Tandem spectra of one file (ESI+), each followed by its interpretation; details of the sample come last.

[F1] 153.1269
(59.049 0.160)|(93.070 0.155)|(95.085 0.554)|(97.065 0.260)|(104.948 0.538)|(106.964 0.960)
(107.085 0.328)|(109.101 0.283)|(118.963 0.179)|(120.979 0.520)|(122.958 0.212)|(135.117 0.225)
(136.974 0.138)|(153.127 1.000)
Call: Losses from the precursor: H2O to 135.117, C2H6O to 107.085, C4H8 to 97.065. Main product ions: 109.101 C8H13+, 107.085 C8H11+, 97.065 C6H9O+, 95.085 C7H11+. Ion formula C10H17O+; adduct and structure open. RT = 18.6 min

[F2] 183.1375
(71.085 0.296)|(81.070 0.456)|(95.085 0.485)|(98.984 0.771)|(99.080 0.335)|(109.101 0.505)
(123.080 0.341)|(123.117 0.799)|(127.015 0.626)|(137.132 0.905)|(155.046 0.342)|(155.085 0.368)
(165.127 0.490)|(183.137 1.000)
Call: Losses from the precursor: H2O to 165.127, CH2O2 to 137.132, C2H4O2 to 123.117. Assigned ions: 165.127 C11H17O+, 137.132 C10H17+, 123.117 C9H15+, 109.101 C8H13+, 95.085 C7H11+, 81.070 C6H9+. Likely formula C11H18O2 ([M+H]+, ion C11H19O2+). RT = 17.4 min.
Structure candidates for C11H18O2 [M+H]+, most likely first: 6-(3-hexenyl)tetrahydro-2H-pyran-2-one, CCC=CCCC1CCCC(=O)O1, p=0.15 | 4-Hydroxy-4-methyl-7-decenoic acid gamma-lactone, CCC=CCCC1(C)CCC(=O)O1, p=0.06 | other, p=0.79

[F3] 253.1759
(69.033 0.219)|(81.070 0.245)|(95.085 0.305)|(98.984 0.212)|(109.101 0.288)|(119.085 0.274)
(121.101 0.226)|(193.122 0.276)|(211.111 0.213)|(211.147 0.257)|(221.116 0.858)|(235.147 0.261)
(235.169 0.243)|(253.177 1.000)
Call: Formula: undetermined. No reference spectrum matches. RT = 19.2 min

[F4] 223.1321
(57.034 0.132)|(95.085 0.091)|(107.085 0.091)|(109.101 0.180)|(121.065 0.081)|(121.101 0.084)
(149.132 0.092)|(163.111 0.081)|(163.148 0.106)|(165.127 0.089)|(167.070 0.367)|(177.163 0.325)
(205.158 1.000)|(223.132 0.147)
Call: Losses from the precursor: C4H8 to 167.070. Ion formula C13H19O3+; adduct and structure open. RT = 17.1 min

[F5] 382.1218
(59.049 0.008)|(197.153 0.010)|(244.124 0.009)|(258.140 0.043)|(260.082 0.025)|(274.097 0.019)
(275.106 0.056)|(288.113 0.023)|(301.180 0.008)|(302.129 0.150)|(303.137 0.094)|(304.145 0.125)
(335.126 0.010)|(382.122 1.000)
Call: [M+H]+ of C17H20FN3O4S; a weak lead is COC(=O)c1c(-c2ccc(F)cc2)nc(N(C)S(C)(=O)=O)nc1C(C)C or something close to it. RT = 17.1 min.
Structure candidates for C17H20FN3O4S [M+H]+, most likely first: COC(=O)c1c(-c2ccc(F)cc2)nc(N(C)S(C)(=O)=O)nc1C(C)C, p=0.36 | other, p=0.64

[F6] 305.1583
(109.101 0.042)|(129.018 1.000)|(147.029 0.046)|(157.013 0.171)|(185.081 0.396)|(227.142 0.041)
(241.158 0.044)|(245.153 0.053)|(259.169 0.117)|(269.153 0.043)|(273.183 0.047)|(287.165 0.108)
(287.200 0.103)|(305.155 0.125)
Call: [M+H]+ of C14H24O7; a weak lead is 1,3-Dibutyl citrate, CCCCOC(=O)CC(O)(CC(=O)OCCCC)C(=O)O or something close to it. Class: Carboxylic acids and derivatives. RT = 17.4 min

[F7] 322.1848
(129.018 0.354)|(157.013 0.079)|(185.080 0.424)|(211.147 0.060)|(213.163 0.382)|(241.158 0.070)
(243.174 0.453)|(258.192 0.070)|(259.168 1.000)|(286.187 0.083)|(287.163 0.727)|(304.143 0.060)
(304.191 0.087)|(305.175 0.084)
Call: Ion formula C14H28NO7+; adduct and structure open. Another ion of the same compound would help confirm this. Much of the strong signal is not assigned to this ion. RT = 17.4 min

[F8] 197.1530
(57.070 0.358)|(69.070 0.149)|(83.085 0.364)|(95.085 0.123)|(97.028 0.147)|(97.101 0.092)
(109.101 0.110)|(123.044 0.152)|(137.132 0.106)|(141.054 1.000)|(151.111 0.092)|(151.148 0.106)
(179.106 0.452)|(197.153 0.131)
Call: Losses from the precursor: CH2O2 to 151.148, C2H4O2 to 137.132. Ion formula C12H21O2+; adduct and structure open. RT = 18.1 min

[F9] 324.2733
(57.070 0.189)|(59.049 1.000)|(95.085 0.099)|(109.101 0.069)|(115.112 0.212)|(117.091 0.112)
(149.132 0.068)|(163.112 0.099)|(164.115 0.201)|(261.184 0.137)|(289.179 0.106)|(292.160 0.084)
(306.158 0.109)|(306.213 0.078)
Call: Ion formula probably C16H38NO5+. RT = 18.2 min.
Structure candidates for C16H34O5 [M+NH4]+, most likely first: 3-[3-[3-(3-butoxypropoxy)propoxy]propoxy]propan-1-ol, CCCCOCCCOCCCOCCCOCCCO, p=0.38 | other, p=0.62

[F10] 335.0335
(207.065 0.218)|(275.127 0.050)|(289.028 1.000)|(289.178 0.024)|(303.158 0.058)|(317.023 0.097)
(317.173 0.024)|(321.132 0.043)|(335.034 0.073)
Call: Losses from the precursor: CH2O2 to 289.028. [M+H]+ of C16H12Cl2N2O2; best candidate, uncertain: Lormetazepam, CN1C(=O)C(O)N=C(c2ccccc2Cl)c2cc(Cl)ccc21. Class: Benzodiazepines. RT = 16.9 min.
Structure candidates for C16H12Cl2N2O2 [M+H]+, most likely first: Lormetazepam, CN1C(=O)C(O)N=C(c2ccccc2Cl)c2cc(Cl)ccc21, p=0.52 | O=CC1Nc2ccc(Cl)cc2C(c2ccccc2Cl)=NC1O, p=0.11 | CN1C(=O)C[N+]([O-])=C(c2ccccc2Cl)c2cc(Cl)ccc21, p=0.03 | other, p=0.34

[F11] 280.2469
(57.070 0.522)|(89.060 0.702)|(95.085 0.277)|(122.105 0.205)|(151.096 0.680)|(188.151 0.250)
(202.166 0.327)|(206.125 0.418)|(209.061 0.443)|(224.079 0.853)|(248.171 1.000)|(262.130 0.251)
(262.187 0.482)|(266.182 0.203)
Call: Ion formula probably C14H34NO4+. This scan alone may not settle the call. RT = 18.8 min

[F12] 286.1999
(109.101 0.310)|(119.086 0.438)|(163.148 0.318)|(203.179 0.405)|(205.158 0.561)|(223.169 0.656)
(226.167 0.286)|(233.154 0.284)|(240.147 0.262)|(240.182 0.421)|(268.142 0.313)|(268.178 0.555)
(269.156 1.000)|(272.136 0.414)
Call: Ion formula probably C15H28NO4+. RT = 18.3 min

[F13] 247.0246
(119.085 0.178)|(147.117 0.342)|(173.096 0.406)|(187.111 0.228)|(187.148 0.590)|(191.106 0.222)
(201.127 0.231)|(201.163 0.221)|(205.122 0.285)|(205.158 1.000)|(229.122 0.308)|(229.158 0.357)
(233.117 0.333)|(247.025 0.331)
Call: Formula: undetermined. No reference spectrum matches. RT = 16.7 min

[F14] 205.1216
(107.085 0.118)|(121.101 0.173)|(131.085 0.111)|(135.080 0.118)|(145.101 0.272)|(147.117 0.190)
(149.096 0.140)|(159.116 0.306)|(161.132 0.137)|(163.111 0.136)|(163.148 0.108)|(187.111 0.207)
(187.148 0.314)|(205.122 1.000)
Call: Losses from the precursor: H2O to 187.111, CO2 to 161.132, CH2O2 to 159.116, C2H4O2 to 145.101. Fragments: 159.116 C12H15+, 145.101 C11H13+. Ion formula C13H17O2+; adduct and structure open. Possibly formed in the source. RT = 16.8 min

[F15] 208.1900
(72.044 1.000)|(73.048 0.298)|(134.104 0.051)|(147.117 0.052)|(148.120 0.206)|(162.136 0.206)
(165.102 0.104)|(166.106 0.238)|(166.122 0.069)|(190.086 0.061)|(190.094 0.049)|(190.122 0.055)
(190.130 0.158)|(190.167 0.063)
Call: Formula: undetermined. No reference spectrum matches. RT = 16.6 min

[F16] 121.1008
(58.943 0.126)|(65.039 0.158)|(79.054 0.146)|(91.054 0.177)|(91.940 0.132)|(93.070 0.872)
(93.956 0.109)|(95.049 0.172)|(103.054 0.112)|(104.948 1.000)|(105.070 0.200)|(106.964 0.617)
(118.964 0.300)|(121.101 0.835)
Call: Losses from the precursor: C2H4 to 93.070, C3H6 to 79.054, C4H8 to 65.039. Assigned ions: 105.070 C8H9+, 93.070 C7H9+, 91.054 C7H7+, 65.039 C5H5+. Ion formula C9H13+; adduct and structure open. RT = 19.2 min

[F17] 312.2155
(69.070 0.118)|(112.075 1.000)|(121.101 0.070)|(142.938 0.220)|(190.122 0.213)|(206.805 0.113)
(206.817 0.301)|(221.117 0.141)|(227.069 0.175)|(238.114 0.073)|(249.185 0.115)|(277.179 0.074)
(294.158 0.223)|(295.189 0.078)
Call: Fragments with one fitting formula: 121.101 C9H13+, 69.070 C5H9+. Formula: undetermined. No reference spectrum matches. RT = 17.9 min

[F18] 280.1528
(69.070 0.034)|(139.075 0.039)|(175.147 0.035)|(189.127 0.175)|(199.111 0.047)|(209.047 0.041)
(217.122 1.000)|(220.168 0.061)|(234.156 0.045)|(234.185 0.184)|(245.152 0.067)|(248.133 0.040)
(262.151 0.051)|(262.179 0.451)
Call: Ion formula probably C15H22NO4+. RT = 17.3 min

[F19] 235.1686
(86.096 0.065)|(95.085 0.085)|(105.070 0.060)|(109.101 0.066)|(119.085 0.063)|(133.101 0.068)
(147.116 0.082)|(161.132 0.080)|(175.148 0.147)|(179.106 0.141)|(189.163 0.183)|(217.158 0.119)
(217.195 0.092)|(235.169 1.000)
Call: Losses from the precursor: H2O to 217.158, CH2O2 to 189.163, C4H8 to 179.106, C2H4O2 to 175.148. Fragments with one fitting formula: 161.132 C12H17+, 147.116 C11H15+, 133.101 C10H13+, 119.085 C9H11+, 109.101 C8H13+, 105.070 C8H9+, 95.085 C7H11+, 86.096 C5H12N+. Formula: undetermined. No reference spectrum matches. RT = 19.3 min

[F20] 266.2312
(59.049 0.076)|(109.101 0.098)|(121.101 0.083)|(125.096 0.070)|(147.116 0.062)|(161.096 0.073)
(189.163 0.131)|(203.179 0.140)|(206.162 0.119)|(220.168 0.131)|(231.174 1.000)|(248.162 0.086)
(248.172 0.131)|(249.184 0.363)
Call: Fragments with one fitting formula: 59.049 C3H7O+. Formula: undetermined. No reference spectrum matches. RT = 17.5 min

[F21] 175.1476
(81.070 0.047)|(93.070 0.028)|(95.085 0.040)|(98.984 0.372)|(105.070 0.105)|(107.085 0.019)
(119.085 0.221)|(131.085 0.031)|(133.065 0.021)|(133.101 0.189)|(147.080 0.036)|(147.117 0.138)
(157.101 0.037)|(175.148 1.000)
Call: Losses from the precursor: C2H4 to 147.117, C3H6 to 133.101, C4H8 to 119.085. Assigned ions: 147.117 C11H15+, 133.101 C10H13+, 119.085 C9H11+. Ion formula C13H19+; adduct and structure open. RT = 17.5 min.
Structure candidates for C13H20O [M+H-H2O]+, most likely first: Ionone, CC(=O)C=CC1C(C)=CCCC1(C)C, p=0.10 | 2,4,7-Tridecatrienal, CCCCCC=CCC=CC=CC=O, p=0.06 | CCC=CC=CC=CC=CC(O)CC (in silico), p=0.04 | 6-prop-1-en-2-yl-2,3,4,4a,5,6,7,8-octahydronaphthalen-2-ol, C=C(C)C1CCC2=CC(O)CCC2C1, p=0.04 | C=CC=CCC(O)C=CC=CCCC (in silico), p=0.03 | other, p=0.73

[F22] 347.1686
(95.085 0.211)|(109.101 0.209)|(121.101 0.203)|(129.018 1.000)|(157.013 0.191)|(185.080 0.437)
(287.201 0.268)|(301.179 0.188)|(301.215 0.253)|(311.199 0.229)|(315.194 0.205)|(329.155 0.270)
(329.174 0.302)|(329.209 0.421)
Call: Fragments with one fitting formula: 121.101 C9H13+, 109.101 C8H13+, 95.085 C7H11+. Formula: undetermined. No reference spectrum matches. RT = 17.9 min

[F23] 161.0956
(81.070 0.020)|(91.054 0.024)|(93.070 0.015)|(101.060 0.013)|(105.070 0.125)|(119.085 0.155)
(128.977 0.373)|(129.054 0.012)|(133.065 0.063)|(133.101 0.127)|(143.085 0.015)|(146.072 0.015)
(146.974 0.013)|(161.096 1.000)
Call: Losses from the precursor: CO to 133.101, C2H4 to 133.065, C2H2O to 119.085. Fragment formulas: 133.101 C10H13+, 119.085 C9H11+, 105.070 C8H9+. Ion formula C11H13O+; adduct and structure open. RT = 17.8 min

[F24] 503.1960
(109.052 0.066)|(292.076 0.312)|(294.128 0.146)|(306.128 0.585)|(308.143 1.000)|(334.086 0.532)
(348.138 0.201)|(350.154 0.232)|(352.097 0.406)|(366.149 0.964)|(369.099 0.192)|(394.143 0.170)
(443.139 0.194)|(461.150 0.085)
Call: Candidate ion formulas, none certain: C32H27N2O4+ 0.11. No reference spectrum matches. RT = 17.7 min

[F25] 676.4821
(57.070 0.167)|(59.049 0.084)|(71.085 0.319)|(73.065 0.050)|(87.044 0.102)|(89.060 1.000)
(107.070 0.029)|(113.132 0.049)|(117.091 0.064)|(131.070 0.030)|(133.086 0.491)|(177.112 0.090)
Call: Fragment formulas: 133.086 C6H13O3+, 89.060 C4H9O2+, 71.085 C5H11+, 57.070 C4H9+. [M+NH4]+ of C32H66O13; best candidate, uncertain: CCCCCCCCOCCOCCOCCOCCOCCOCCOCCOCCOCCOCCOCCOCCO. Class: Organooxygen compounds. RT = 18.9 min.
Structure candidates for C32H66O13 [M+NH4]+, most likely first: CCCCCCCCOCCOCCOCCOCCOCCOCCOCCOCCOCCOCCOCCOCCO, p=0.64 | other, p=0.36

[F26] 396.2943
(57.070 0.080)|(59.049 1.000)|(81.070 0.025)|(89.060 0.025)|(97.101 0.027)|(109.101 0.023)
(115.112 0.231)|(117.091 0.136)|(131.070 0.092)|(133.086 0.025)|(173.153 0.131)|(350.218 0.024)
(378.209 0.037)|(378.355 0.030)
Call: Fragments with one fitting formula: 59.049 C3H7O+, 57.070 C4H9+. Candidate ion formulas, none certain: C19H42NO7+ 0.50. The first would be C19H38O7 as [M+NH4]+. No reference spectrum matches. RT = 18.6 min

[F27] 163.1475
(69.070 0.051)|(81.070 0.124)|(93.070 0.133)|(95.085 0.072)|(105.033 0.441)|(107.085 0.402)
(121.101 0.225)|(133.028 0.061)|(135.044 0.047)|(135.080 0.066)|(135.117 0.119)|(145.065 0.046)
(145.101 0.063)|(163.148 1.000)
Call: Losses from the precursor: C2H4 to 135.117, C3H6 to 121.101, C4H8 to 107.085, C5H8 to 95.085. Ion formula C12H19+; adduct and structure open. RT = 17.3 min

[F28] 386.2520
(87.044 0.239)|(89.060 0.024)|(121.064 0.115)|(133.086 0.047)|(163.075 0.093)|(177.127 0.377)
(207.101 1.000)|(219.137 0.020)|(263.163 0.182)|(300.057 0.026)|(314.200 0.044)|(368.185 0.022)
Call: [M+NH4]+ of C20H32O6, probably Cc1cc(CCC(=O)OCCOCCOCCO)cc(C(C)(C)C)c1O. Class: Benzene and substituted derivatives. RT = 17.4 min.
Structure candidates for C20H32O6 [M+NH4]+, most likely first: Cc1cc(CCC(=O)OCCOCCOCCO)cc(C(C)(C)C)c1O, p=0.79 | other, p=0.21

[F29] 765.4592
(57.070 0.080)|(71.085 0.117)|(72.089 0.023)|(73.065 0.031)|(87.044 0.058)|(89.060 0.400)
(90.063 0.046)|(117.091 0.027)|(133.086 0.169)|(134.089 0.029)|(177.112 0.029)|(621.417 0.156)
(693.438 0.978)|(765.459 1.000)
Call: Fragments with one fitting formula: 89.060 C4H9O2+, 87.044 C4H7O2+, 71.085 C5H11+, 57.070 C4H9+. Formula: undetermined. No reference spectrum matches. RT = 18.9 min

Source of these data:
MS platform: Q Exactive HF
Extract: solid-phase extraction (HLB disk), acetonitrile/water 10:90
Method: LC-HRMS Q Exactive HF, positive mode
Material: river surface water
Setting: river, Luxembourg monitoring
Project: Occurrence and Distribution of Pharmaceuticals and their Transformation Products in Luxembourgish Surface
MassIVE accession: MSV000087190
